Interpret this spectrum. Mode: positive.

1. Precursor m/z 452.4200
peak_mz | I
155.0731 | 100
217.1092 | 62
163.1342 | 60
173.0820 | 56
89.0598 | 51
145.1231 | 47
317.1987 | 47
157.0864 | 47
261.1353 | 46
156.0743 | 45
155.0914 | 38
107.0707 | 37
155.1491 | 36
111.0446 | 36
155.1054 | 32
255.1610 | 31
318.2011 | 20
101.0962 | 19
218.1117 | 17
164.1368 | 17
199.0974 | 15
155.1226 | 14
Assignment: Low-mass fragments fit 163.1342 C8H19O3+, 107.0707 C4H11O3+, 89.0598 C4H9O2+. Commonly read as 89.0598 (polyethylene glycol unit), though other structures fit. The spectrum may be mixed. Observed at 5.1 min.

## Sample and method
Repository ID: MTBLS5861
